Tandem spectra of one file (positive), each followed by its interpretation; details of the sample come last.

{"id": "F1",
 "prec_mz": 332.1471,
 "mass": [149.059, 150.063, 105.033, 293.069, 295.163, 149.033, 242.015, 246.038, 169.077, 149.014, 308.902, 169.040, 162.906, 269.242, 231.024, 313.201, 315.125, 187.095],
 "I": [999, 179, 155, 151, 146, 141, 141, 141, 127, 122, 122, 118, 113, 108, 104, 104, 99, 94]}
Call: Composition C18H22NO5+; not identified further. This scan alone may not settle the call. Observed at 1.0 min.

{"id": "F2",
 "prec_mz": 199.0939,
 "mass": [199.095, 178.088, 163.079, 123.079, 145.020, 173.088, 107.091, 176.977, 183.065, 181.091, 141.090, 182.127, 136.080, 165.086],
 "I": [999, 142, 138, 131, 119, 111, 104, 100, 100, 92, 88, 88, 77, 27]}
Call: Ion formula probably C8H16NaO4+. Another ion of the same compound would help confirm this. Observed at 1.1 min.

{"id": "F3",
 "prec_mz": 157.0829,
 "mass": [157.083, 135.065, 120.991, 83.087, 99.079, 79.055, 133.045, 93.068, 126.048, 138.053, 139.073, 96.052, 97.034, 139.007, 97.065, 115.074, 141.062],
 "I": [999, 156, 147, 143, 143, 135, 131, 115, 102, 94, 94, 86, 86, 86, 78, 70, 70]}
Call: Ion formula probably C6H14NaO3+. This scan alone may not settle the call. Observed at 1.2 min.

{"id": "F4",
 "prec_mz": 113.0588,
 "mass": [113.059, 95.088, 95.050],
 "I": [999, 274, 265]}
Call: Ion formula probably C6H9O2+. This scan alone may not settle the call. Observed at 1.2 min.

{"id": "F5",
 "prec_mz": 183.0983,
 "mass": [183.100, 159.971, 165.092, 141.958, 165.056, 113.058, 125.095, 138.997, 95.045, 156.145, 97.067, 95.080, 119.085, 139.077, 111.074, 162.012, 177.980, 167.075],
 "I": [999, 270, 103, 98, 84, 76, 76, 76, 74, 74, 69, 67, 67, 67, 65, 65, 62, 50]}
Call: Reads as inorganic or metal-containing ion. This scan alone may not settle the call. Observed at 1.2 min.

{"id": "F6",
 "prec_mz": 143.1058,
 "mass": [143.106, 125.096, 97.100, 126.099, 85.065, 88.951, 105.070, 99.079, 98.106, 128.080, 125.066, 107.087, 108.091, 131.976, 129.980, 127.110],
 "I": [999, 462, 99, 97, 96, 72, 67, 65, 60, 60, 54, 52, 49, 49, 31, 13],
 "assignment": ["C8H15O2+ precursor", "C8H13O+", "C7H13+", "", "C5H9O+", "", "", "C6H11O+", "", "", "", "C8H11+", "", "", "", ""]}
Call: Ion C8H15O2+, likely [M+H]+ of C8H14O2; structure open. Observed at 1.3 min.
Chance of each structure for C8H14O2 [M+H]+: CCCC1CCCC(=O)O1 (0.39); 4,6-dimethyloxepan-2-one, CC1COC(=O)CC(C)C1 (0.12); 3,4-diethyloxolan-2-one, CCC1COC(=O)C1CC (0.06); none of these (0.43)

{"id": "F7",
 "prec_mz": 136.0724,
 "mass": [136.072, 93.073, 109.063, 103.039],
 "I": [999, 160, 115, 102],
 "assignment": ["C6H11NNaO+ precursor", "", "C5H10NaO+", ""]}
Call: Ion formula probably C6H11NNaO+. This scan alone may not settle the call. Observed at 1.4 min.
Chance of each structure for C6H11NO [M+Na]+: 4-aminocyclohexan-1-one, NC1CCC(=O)CC1 (0.13); none of these (0.87)

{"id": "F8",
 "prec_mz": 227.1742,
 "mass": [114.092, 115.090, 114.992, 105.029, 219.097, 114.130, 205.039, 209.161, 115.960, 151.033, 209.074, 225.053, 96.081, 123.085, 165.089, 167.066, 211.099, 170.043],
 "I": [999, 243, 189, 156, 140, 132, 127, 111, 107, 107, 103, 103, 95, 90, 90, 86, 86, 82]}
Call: Composition C12H23N2O2+; not identified further. This scan alone may not settle the call. Observed at 1.4 min.

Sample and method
Source given for the study: Homo sapiens
Acquired on: maXis
Method: reverse phase C18, positive ESI, Maxis Impact II
Data set: Lululemon clothes study
